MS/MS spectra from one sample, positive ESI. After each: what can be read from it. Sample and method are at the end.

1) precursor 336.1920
256.1132		4
254.0965		15
171.1127		25 [C8H15N2O2+]
166.0862		34 [C9H12NO2+]
143.1179		74 [C7H15N2O+]
120.0808		74 [C8H10N+]
91.0599		8
86.0963		100 [C5H12N+]
Tentatively Gly-Leu-Phe, CC(C)CC(NC(=O)CN)C(=O)NC(Cc1ccccc1)C(=O)O or a related isomer (C17H25N3O4, [M+H]+). tR 4.2 min.
Ranked candidates for C17H25N3O4 [M+H]+: Gly-Ile-Phe, CCC(C)C(NC(=O)CN)C(=O)NC(Cc1ccccc1)C(=O)O: 22% | Gly-Leu-Phe, CC(C)CC(NC(=O)CN)C(=O)NC(Cc1ccccc1)C(=O)O: 19% | other: 59%

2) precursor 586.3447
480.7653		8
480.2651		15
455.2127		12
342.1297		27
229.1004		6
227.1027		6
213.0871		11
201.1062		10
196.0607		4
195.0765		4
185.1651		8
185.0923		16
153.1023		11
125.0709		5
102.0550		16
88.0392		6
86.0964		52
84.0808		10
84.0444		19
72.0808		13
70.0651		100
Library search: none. Formula candidates: C27H48N5O9+, score 0.69. Top candidate: [M+H]+ of C27H47N5O9. Assuming C27H48N5O9+: fragments: 480.2651 C19H38N5O9+, 455.2127 C20H31N4O8+, 342.1297 C14H20N3O7+, 229.1004 C18H13+, 227.1027 C10H15N2O4+, 213.0871 C9H13N2O4+, 196.0607 C9H10NO4+, 195.0765 C9H11N2O3+, 185.1651 C10H21N2O+, 185.0923 C8H13N2O3+, 153.1023 C8H13N2O+, 125.0709 C6H9N2O+, 102.0550 C4H8NO2+, 88.0392 C3H6NO2+, 86.0964 C5H12N+, 84.0808 C5H10N+, 84.0444 C4H6NO+, 72.0808 C4H10N+, 70.0651 C4H8N+. tR 4.2 min.

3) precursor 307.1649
289.1809		5
184.0965		5 [C9H14NO3+]
182.0813		26 [C9H12NO3+]
166.0859		7 [C9H12NO2+]
164.0705		100 [C9H10NO2+]
152.0708		16 [C8H10NO2+]
138.0911		48 [C8H12NO+]
136.0756		56 [C8H10NO+]
126.0912		9 [C7H12NO+]
124.0756		20 [C7H10NO+]
105.0697		4 [C8H9+]
93.0697		4 [C7H9+]
91.0539		4 [C7H7+]
81.0697		7 [C6H9+]
79.0543		4 [C6H7+]
Tentative composition C16H23N2O4+. tR 4.4 min.

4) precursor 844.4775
844.4793		78 [precursor]
705.8909		8
495.8766		7
338.4179		8
269.1859		11 [C14H25N2O3+]
229.1176		21 [C10H17N2O4+]
201.8548		7
201.1235		87 [C9H17N2O3+]
183.1128		11 [C9H15N2O2+]
181.9460		6
159.8555		8
156.1023		18 [C8H14NO2+]
155.1180		10 [C8H15N2O+]
141.1021		16 [C7H13N2O+]
139.0914		6
132.1502		7 [C6H18N3+]
130.0863		13 [C6H12NO2+]
129.1019		9 [C6H13N2O+]
102.0547		19 [C4H8NO2+]
88.0393		8 [C3H6NO2+]
86.0964		100 [C5H12N+]
84.0806		45 [C5H10N+]
84.0443		27 [C4H6NO+]
72.0807		14 [C4H10N+]
70.0651		30 [C4H8N+]
70.0286		7 [C3H4NO+]
Ion C37H66N9O13+, likely [M+H]+ of C37H65N9O13; structure open. tR 4.1 min.

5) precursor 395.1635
395.1626		100 [precursor]
282.8080		4
261.1269		9 [C11H21N2O3S+]
184.0967		6 [C9H14NO3+]
159.0585		21 [C6H11N2OS+]
142.0861		15 [C7H12NO2+]
137.0805		4 [C5H13O4+]
135.9724		4
135.1168		6 [C10H15+]
132.0477		18 [C5H10NOS+]
130.0862		4 [C6H12NO2+]
124.0759		6 [C7H10NO+]
114.0367		6 [C5H8NS+]
113.0596		4 [C6H9O2+]
107.0490		74 [C7H7O+]
105.0698		6 [C8H9+]
99.0552		13 [C4H7N2O+]
95.0488		13 [C6H7O+]
93.0697		8 [C7H9+]
91.0658		7
91.0545		4 [C7H7+]
88.0214		11 [C3H6NS+]
86.0964		5 [C5H12N+]
85.0647		8 [C5H9O+]
84.0808		7 [C5H10N+]
81.0699		12 [C6H9+]
72.0808		16 [C4H10N+]
72.0443		12 [C3H6NO+]
71.0839		4
70.0651		8 [C4H8N+]
69.9857		3
69.0700		5 [C5H9+]
67.0543		12 [C5H7+]
56.0503		3 [C3H6N+]
Tentative composition C19H27N2O5S+. tR 4.4 min.
Ranked candidates for C19H28N2O6S [M+H-H2O]+: CC(C)(CO)C(O)C(=O)NCCC(=O)NCCSC(=O)Cc1ccc(O)cc1 (in silico): 18% | other: 82%

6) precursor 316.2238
259.1909		8 [C14H27O4+]
204.1313		12
203.1270		21 [C10H19O4+]
185.1287		25 [C9H17N2O2+]
157.1336		46 [C8H17N2O+]
140.1149		4
139.1118		15 [C9H15O+]
132.1021		7 [C6H14NO2+]
122.1044		4
121.1012		14 [C9H13+]
97.1010		5 [C7H13+]
93.0699		7 [C7H9+]
86.0964		100 [C5H12N+]
81.0697		8 [C6H9+]
79.0542		4 [C6H7+]
69.0699		13 [C5H9+]
55.0544		4 [C4H7+]
Ion C15H30N3O4+, likely [M+H]+ of C15H29N3O4; structure open. tR 4.1 min.

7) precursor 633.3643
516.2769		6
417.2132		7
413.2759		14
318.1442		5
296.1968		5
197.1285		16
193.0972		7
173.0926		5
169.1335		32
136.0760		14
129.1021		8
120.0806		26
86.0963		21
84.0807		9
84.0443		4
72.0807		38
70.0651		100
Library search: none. Formula candidates: C36H49N4O6+, score 0.16. By mass alone: 169.1335 C9H17N2O+, 136.0760 C8H10NO+, 129.1021 C6H13N2O+, 120.0806 C8H10N+, 86.0963 C5H12N+, 84.0807 C5H10N+, 72.0807 C4H10N+, 70.0651 C4H8N+. Often a marker: 120.0806 (phenylalanine immonium), 86.0963 (leucine or isoleucine immonium), 70.0651 (proline immonium); isomers are possible. tR 4.2 min.

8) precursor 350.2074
219.1127		5 [C12H15N2O2+]
191.1172		4 [C11H15N2O+]
185.1284		25 [C9H17N2O2+]
166.0858		14 [C9H12NO2+]
157.1336		53 [C8H17N2O+]
120.0808		47 [C8H10N+]
86.0963		100 [C5H12N+]
84.0808		10 [C5H10N+]
Likely Ile-Ala-Phe, CCC(C)C(N)C(=O)NC(C)C(=O)NC(Cc1ccccc1)C(=O)O or a close isomer (C18H27N3O4, [M+H]+). tR 4.3 min.
Ranked candidates for C18H27N3O4 [M+H]+: Ile-Ala-Phe, CCC(C)C(N)C(=O)NC(C)C(=O)NC(Cc1ccccc1)C(=O)O: 71% | Leu-Ala-Phe, CC(C)CC(N)C(=O)NC(C)C(=O)NC(Cc1ccccc1)C(=O)O: 6% | other: 23%

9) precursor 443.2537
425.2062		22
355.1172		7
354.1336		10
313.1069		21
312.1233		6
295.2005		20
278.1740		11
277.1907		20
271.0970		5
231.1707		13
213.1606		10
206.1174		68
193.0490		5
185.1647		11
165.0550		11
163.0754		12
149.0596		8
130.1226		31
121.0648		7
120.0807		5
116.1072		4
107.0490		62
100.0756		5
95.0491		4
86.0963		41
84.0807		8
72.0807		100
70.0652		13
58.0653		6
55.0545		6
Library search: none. Formula candidates: C25H35N2O5+, score 0.73. Top candidate: [M+H]+ of C25H34N2O5. Assuming C25H35N2O5+: main product ions: 313.1069 C18H17O5+, 312.1233 C18H18NO4+, 295.2005 C16H27N2O3+, 278.1740 C16H24NO3+, 277.1907 C16H25N2O2+, 271.0970 C16H15O4+, 231.1707 C11H23N2O3+, 213.1606 C11H21N2O2+, 206.1174 C12H16NO2+, 193.0490 C10H9O4+, 185.1647 C10H21N2O+, 165.0550 C9H9O3+, 163.0754 C10H11O2+, 149.0596 C9H9O2+, 130.1226 C7H16NO+, 121.0648 C8H9O+, 120.0807 C8H10N+, 116.1072 C6H14NO+, 107.0490 C7H7O+, 100.0756 C5H10NO+, 95.0491 C6H7O+, 86.0963 C5H12N+, 84.0807 C5H10N+, 72.0807 C4H10N+, 70.0652 C4H8N+, 58.0653 C3H8N+, 55.0545 C4H7+. tR 4.4 min.

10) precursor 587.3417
470.2577		6
357.1758		24 [C15H25N4O6+]
329.1828		6 [C14H25N4O5+]
244.0928		34 [C9H14N3O5+]
216.0983		6 [C8H14N3O4+]
200.1400		6 [C9H18N3O2+]
173.0557		37 [C6H9N2O4+]
145.0606		11 [C5H9N2O3+]
127.0500		7 [C5H7N2O2+]
102.0550		5 [C4H8NO2+]
88.0391		7 [C3H6NO2+]
87.0552		5 [C3H7N2O+]
86.0963		100 [C5H12N+]
85.0396		6 [C3H5N2O+]
84.0804		5 [C5H10N+]
84.0443		7 [C4H6NO+]
72.0809		15 [C4H10N+]
70.0651		29 [C4H8N+]
69.0699		5 [C5H9+]
Tentative composition C26H47N6O9+. tR 4.3 min.

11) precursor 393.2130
262.1179		12 [C13H16N3O3+]
234.1234		42 [C12H16N3O2+]
228.1344		4 [C10H18N3O3+]
217.0959		9
200.1397		13 [C9H18N3O2+]
199.1444		6 [C10H19N2O2+]
175.0865		9 [C10H11N2O+]
143.1180		7 [C7H15N2O+]
130.0653		19 [C9H8N+]
120.0808		100 [C8H10N+]
105.0698		5 [C8H9+]
103.0540		8 [C8H7+]
87.0555		6 [C3H7N2O+]
86.0963		46 [C5H12N+]
70.0651		9 [C4H8N+]
69.0698		4 [C5H9+]
Tentatively Asn-Phe-Leu, CC(C)CC(NC(=O)C(Cc1ccccc1)NC(=O)C(N)CC(N)=O)C(=O)O or a related isomer (C19H28N4O5, [M+H]+). tR 4.2 min.
Ranked candidates for C19H28N4O5 [M+H]+: Asn-Phe-Leu, CC(C)CC(NC(=O)C(Cc1ccccc1)NC(=O)C(N)CC(N)=O)C(=O)O: 32% | Asn-Phe-Ile, CCC(C)C(NC(=O)C(Cc1ccccc1)NC(=O)C(N)CC(N)=O)C(=O)O: 9% | other: 59%

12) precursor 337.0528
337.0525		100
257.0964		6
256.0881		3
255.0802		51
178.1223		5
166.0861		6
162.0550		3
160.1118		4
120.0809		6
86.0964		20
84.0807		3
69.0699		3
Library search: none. No formula scored well. Neutral losses: SO3 to 257.0964. By mass alone: 120.0809 C8H10N+, 86.0964 C5H12N+, 84.0807 C5H10N+, 69.0699 C5H9+. Often a marker: 86.0964 (leucine or isoleucine immonium); isomers are possible. tR 4.1 min.

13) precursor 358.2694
274.0944		8
264.0210		17
263.0169		7
245.1860		8 [C12H25N2O3+]
227.1753		18 [C12H23N2O2+]
199.1806		26 [C11H23N2O+]
142.0734		8
141.0697		4 [C11H9+]
86.0964		100 [C5H12N+]
Ion C18H36N3O4+, likely [M+H]+ of C18H35N3O4; structure open. tR 4.4 min.
Ranked candidates for C18H35N3O4 [M+H]+: Ile-Ile-Ile, CCC(C)C(N)C(=O)NC(C(=O)NC(C(=O)O)C(C)CC)C(C)CC: 9% | Leu-leu-leu, CC(C)CC(N)C(=O)NC(CC(C)C)C(=O)NC(CC(C)C)C(=O)O: 8% | Ile-Leu-Ile, CCC(C)C(N)C(=O)NC(CC(C)C)C(=O)NC(C(=O)O)C(C)CC: 4% | Ile-Ile-Leu, CCC(C)C(N)C(=O)NC(C(=O)NC(CC(C)C)C(=O)O)C(C)CC: 3% | other: 76%

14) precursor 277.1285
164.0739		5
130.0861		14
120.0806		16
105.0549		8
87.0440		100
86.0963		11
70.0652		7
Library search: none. No formula scored well. By mass alone: 130.0861 C6H12NO2+, 120.0806 C8H10N+, 105.0549 C4H9O3+, 87.0440 C4H7O2+, 86.0963 C5H12N+, 70.0652 C4H8N+. Often a marker: 120.0806 (phenylalanine immonium); isomers are possible. tR 4.1 min.

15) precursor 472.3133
355.2329		5 [C17H31N4O4+]
242.1505		21 [C11H20N3O3+]
231.1700		6 [C11H23N2O3+]
101.0710		5 [C4H9N2O+]
86.0964		100 [C5H12N+]
84.0807		5 [C5H10N+]
72.0807		14 [C4H10N+]
70.0652		12 [C4H8N+]
Ion C22H42N5O6+, likely [M+H]+ of C22H41N5O6; structure open. tR 4.3 min.

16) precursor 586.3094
586.3078		6 [precursor]
455.2135		17 [C20H31N4O8+]
342.1295		41 [C14H20N3O7+]
227.1022		6 [C10H15N2O4+]
213.0870		15 [C9H13N2O4+]
196.0602		6 [C9H10NO4+]
195.0764		7 [C9H11N2O3+]
185.0922		23 [C8H13N2O3+]
125.0708		9 [C6H9N2O+]
102.0550		22 [C4H8NO2+]
88.0392		5 [C3H6NO2+]
86.0963		31 [C5H12N+]
84.0806		5 [C5H10N+]
84.0443		20 [C4H6NO+]
72.0808		6 [C4H10N+]
70.0651		100 [C4H8N+]
Tentatively CCC(C)C(NC(=O)C(CC(=O)O)NC(=O)C(NC(=O)C1CCCN1C(=O)C(N)CCC(=O)O)C(C)CC)C(=O)O or a related isomer (C26H43N5O10, [M+H]+). tR 4.2 min.

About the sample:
Species: Mus musculus
Mass spectrometer: Q Exactive
Preparation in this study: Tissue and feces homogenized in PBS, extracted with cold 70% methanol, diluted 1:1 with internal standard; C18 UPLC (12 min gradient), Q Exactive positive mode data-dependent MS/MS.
Extract: 70% methanol
Material: feces
Genotype: wild type
Project: BAAT knockout mouse metabolome
MassIVE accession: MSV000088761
